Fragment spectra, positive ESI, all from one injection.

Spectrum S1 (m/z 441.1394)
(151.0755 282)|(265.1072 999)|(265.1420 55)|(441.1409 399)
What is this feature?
Losses from the precursor: C6H8O6 to 265.1072. Low-mass fragments fit 151.0755 C9H11O2+. Energy setting: 10.

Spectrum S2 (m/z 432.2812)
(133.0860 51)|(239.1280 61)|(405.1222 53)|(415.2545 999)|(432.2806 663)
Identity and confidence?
Likely Nonaethylene glycol, OCCOCCOCCOCCOCCOCCOCCOCCOCCO (C18H38O10, [M+NH4]+). Likely class: Organooxygen compounds. A better scan would help confirm this. (p = 0.71). Energy setting: 10.
Assigned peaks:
133.0860 C6H13O3+ from *CCOCCOCCO
415.2545 C18H39O10+ loss of NH3
432.2806 C18H42NO10+ precursor
Chance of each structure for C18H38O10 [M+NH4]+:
Nonaethylene glycol, OCCOCCOCCOCCOCCOCCOCCOCCOCCO, p=0.71
something else, p=0.29

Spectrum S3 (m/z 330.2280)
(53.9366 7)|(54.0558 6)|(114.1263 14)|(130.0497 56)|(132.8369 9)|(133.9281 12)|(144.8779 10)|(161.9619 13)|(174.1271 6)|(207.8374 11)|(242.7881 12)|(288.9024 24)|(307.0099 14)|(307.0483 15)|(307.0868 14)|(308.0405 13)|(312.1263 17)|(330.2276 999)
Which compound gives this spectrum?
Tentative composition C17H32NO5+. Energy setting: 10.

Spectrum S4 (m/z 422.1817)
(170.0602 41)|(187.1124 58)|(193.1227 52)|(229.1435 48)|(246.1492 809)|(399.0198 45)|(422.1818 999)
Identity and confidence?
Losses from the precursor: C6H8O6 to 246.1492. Formula candidates: C21H28NO8+ (43% of fragment height). Energy setting: 10.

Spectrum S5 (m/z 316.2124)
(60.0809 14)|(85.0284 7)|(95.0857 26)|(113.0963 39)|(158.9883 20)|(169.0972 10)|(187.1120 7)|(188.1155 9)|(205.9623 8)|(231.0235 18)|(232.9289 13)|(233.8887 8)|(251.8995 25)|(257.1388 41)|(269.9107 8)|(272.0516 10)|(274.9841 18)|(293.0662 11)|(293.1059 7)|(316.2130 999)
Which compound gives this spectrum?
Tentative composition C16H30NO5+. Energy setting: 15.

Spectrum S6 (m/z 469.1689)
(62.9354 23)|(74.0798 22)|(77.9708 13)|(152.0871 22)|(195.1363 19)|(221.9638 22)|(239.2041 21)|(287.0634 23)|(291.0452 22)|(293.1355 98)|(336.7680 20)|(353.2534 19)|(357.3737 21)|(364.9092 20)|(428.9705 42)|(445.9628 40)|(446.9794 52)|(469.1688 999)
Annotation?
Tentative composition C20H30NaO11+. A better scan would help confirm this. Energy setting: 10.

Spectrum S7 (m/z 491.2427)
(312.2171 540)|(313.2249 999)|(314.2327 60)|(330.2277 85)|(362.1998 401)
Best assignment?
Losses from the precursor: C5H7NO3 to 362.1998. Formula candidates: C22H39N2O8S+ (96% of fragment height). Energy setting: 20.

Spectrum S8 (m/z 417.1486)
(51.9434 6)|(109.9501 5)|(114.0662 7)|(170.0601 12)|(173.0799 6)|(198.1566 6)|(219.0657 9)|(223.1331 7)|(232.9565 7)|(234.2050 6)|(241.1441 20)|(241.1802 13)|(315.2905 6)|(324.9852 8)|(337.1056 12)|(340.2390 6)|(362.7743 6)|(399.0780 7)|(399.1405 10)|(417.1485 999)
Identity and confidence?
Ion formula C21H25N2O5S+; adduct and structure open. A better scan would help confirm this. Energy setting: 10.

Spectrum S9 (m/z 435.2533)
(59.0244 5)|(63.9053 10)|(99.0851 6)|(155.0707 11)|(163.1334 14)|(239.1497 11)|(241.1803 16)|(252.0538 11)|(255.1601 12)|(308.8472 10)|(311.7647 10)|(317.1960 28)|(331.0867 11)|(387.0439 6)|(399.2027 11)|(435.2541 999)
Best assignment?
Low-mass fragments fit 163.1334 C8H19O3+, 155.0707 C8H11O3+. Formula candidates: C20H39N2O6S+ (58% of fragment height). Energy setting: 10.

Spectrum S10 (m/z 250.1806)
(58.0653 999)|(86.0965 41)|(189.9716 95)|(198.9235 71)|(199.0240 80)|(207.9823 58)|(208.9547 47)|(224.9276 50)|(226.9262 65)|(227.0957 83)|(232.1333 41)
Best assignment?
C15H24NO2+; most likely C15H23NO2 as [M+H]+. No structure assigned. (p = 0.82). Energy setting: 30.
Assigned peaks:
58.0653 C3H8N+
86.0965 C5H12N+
Chance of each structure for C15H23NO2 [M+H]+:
N,O-Desmethyltramadol, CN(C)CC1CCCCC1(O)c1cccc(O)c1, p=0.44
COc1cccc(C2(O)CCCC2CN(C)C)c1, p=0.03
something else, p=0.53

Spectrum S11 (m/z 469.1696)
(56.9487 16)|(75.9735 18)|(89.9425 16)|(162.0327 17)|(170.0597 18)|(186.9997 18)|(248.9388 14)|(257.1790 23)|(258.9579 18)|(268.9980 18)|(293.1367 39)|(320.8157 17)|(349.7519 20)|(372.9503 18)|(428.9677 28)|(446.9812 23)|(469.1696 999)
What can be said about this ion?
Tentative composition C20H30NaO11+. A better scan would help confirm this. Energy setting: 10.

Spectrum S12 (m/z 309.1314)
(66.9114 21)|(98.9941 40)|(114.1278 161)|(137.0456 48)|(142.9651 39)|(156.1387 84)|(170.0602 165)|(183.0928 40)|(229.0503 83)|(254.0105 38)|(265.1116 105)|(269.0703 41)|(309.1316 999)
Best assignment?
Low-mass fragments fit 156.1387 C9H18NO+, 137.0456 C5H5N4O+, 114.1278 C7H16N+. Energy setting: 30.

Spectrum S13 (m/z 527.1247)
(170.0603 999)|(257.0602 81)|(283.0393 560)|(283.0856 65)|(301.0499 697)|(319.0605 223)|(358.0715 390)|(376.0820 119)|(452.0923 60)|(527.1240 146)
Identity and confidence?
Formula candidates: C32H19N2O6+ (93% of fragment height). Energy setting: 25.

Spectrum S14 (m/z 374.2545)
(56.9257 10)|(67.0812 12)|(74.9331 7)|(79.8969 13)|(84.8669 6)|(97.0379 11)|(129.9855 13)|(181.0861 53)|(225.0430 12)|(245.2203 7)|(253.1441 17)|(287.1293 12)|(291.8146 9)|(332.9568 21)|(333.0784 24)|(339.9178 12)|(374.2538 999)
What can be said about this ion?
Ion formula C19H36NO6+; adduct and structure open. A better scan would help confirm this. Energy setting: 10.

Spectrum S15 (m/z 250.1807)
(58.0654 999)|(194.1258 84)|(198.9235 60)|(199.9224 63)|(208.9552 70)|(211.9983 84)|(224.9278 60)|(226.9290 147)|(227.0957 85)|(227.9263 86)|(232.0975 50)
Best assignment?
[M+H]+ of C15H23NO2; best candidate, uncertain: N,O-Desmethyltramadol, CN(C)CC1CCCCC1(O)c1cccc(O)c1. (p = 0.67). Energy setting: 30.
Assigned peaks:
58.0654 C3H8N+
Chance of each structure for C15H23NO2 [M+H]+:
N,O-Desmethyltramadol, CN(C)CC1CCCCC1(O)c1cccc(O)c1, p=0.67
something else, p=0.33

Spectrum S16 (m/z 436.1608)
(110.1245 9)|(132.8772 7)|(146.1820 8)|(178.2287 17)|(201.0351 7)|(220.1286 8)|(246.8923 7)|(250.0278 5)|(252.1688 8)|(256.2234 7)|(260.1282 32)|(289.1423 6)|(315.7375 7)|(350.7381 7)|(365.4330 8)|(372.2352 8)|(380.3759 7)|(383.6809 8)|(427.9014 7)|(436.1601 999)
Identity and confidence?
Ion formula C21H26NO9+; adduct and structure open. A better scan would help confirm this. Energy setting: 10.

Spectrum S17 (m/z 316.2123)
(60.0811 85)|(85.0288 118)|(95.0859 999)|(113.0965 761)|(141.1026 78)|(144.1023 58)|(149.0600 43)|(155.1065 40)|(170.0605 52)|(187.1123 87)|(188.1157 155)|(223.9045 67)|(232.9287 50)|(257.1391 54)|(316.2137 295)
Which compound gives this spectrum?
Tentative composition C16H30NO5+. (p = 0.75). Energy setting: 30.
Assigned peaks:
60.0811 C3H10N+
85.0288 C4H5O2+
95.0859 C7H11+
113.0965 C7H13O+
144.1023 C7H14NO2+
149.0600 C9H9O2+
155.1065 C9H15O2+
187.1123 C13H15O+
257.1391 C13H21O5+ loss of C3H9N
316.2137 C16H30NO5+ precursor

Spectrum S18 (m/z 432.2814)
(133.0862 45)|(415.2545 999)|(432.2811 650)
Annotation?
Likely Nonaethylene glycol, OCCOCCOCCOCCOCCOCCOCCOCCOCCO (C18H38O10, [M+NH4]+). Likely class: Organooxygen compounds. A better scan would help confirm this. (p = 0.71). Energy setting: 10.
Assigned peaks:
133.0862 C6H13O3+ from *CCOCCOCCO
415.2545 C18H39O10+ loss of NH3
432.2811 C18H42NO10+ precursor
Chance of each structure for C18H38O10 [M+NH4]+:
Nonaethylene glycol, OCCOCCOCCOCCOCCOCCOCCOCCOCCO, p=0.71
something else, p=0.29

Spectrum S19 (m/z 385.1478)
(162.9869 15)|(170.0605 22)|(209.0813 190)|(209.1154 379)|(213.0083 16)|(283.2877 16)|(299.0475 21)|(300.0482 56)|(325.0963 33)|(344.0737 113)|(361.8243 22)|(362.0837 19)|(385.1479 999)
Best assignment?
Tentative composition C16H26NaO9+. (p = 0.69). Energy setting: 10.
Assigned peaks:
162.9869 C4H3O7+
209.0813 C11H13O4+
209.1154 C10H18NaO3+
385.1479 C16H26NaO9+ precursor

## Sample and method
Organism listed for the study: Homo sapiens
Study: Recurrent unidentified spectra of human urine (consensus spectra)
